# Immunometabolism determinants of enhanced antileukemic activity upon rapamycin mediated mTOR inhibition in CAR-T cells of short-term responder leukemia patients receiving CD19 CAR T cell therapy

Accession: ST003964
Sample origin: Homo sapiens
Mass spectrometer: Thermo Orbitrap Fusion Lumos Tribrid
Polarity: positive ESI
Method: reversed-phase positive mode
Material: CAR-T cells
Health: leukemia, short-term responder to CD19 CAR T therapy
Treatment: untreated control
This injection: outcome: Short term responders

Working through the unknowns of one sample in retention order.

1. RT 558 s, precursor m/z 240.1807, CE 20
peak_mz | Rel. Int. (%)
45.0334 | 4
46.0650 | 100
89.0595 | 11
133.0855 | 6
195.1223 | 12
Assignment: Best ion formula, uncertain: C10H26NO5+. The call may need more than this one scan.
Assigned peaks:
  195.1223 C8H19O5+ loss of C2H7N
  89.0595 C4H9O2+
  45.0334 C2H5O+

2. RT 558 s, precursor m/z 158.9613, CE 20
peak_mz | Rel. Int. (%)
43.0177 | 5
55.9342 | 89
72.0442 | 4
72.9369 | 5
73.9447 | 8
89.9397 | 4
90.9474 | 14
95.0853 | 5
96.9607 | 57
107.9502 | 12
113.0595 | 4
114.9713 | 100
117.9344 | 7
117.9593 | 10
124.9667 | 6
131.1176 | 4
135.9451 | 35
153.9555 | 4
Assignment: Likely inorganic or metal-containing ion.

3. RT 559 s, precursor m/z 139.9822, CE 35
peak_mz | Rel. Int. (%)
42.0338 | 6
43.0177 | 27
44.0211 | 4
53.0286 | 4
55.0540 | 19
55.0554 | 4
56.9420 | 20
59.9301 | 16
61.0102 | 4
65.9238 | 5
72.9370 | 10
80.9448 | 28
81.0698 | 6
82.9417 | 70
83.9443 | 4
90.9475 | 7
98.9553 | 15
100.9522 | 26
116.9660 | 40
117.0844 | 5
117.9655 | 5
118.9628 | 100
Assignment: Likely inorganic or metal-containing ion.

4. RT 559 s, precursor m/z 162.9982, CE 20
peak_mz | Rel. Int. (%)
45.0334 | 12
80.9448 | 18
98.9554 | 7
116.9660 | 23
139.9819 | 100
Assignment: Likely inorganic or metal-containing ion.

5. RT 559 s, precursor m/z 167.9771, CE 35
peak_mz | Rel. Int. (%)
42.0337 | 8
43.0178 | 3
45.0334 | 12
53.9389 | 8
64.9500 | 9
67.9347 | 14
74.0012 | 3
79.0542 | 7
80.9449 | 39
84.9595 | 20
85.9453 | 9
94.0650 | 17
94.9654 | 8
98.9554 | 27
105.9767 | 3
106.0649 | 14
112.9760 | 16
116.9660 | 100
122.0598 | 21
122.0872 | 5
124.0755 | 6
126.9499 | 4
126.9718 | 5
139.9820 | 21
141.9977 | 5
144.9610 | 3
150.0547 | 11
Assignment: Likely inorganic or metal-containing ion.

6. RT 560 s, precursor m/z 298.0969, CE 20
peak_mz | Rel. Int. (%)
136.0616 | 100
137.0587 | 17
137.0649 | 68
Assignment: [M+H]+ of C11H15N5O3S, probably 5'-methylthioadenosine, CSCC1OC(n2cnc3c(N)ncnc32)C(O)C1O.
Candidates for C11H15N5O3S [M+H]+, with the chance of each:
  5'-methylthioadenosine, CSCC1OC(n2cnc3c(N)ncnc32)C(O)C1O (80%)
  CSCC1OCC(O)(n2cnc3c(N)ncnc32)C1O (3%)
  something else (17%)
Assigned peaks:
  137.0587 C8H9O2+
  136.0616 C5H6N5+ protonated adenine

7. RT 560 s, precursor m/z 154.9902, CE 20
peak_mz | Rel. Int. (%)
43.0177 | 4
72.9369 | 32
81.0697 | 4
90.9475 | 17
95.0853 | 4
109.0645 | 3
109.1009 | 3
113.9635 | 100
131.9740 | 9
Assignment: Likely inorganic or metal-containing ion.

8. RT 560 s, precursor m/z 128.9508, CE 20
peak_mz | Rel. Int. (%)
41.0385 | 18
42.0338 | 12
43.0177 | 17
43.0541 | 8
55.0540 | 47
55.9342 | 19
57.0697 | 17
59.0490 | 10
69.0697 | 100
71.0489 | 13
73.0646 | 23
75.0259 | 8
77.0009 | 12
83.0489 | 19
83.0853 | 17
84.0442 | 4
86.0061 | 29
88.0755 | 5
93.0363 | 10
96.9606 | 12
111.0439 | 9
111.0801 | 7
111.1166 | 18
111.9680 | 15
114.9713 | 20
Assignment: Best ion formula, uncertain: C2H3Cl2O2+. The call may need more than this one scan. Some main peaks are unassigned, so the spectrum may be mixed.

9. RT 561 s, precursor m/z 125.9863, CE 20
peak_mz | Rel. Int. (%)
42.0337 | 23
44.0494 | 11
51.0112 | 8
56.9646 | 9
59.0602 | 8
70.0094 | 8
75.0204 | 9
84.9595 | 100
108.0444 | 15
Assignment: Likely inorganic or metal-containing ion. This scan alone may not settle the call.

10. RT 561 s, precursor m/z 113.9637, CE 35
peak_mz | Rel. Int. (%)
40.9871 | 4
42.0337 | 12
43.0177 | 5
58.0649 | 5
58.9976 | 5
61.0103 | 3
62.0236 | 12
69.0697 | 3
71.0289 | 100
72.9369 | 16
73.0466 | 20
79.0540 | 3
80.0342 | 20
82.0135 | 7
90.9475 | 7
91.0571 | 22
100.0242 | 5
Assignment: Not annotated.

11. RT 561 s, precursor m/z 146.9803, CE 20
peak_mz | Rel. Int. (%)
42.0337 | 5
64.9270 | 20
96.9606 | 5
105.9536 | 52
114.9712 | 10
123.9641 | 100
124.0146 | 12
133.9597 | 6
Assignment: Likely inorganic or metal-containing ion.

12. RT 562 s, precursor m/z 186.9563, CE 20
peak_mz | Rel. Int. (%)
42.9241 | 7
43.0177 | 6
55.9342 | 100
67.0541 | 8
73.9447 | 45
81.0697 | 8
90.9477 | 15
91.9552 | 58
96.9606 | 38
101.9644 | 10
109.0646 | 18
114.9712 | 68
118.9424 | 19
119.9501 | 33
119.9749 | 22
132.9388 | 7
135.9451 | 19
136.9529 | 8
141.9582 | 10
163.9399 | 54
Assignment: Likely inorganic or metal-containing ion.

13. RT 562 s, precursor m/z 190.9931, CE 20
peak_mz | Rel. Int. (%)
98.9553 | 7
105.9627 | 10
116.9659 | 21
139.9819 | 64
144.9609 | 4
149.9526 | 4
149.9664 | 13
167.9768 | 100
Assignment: Likely inorganic or metal-containing ion.

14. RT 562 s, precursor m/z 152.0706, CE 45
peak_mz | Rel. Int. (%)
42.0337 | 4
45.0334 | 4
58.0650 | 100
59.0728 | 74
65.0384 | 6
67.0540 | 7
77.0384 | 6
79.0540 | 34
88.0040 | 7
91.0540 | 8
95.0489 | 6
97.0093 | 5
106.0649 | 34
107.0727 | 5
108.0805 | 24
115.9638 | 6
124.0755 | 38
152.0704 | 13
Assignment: Best ion formula, uncertain: C8H10NO2+. The spectrum may be mixed.

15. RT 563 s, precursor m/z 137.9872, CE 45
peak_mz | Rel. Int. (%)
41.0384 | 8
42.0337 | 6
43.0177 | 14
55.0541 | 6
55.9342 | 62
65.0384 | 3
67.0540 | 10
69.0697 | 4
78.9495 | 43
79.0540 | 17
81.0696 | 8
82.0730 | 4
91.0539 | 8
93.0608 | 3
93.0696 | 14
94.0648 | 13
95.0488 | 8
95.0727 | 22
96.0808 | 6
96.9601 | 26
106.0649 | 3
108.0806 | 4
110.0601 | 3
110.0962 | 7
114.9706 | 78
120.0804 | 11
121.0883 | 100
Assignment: Low-mass fragments fit 43.0177 C2H3O+, 42.0337 C2H4N+. The spectrum may be mixed.
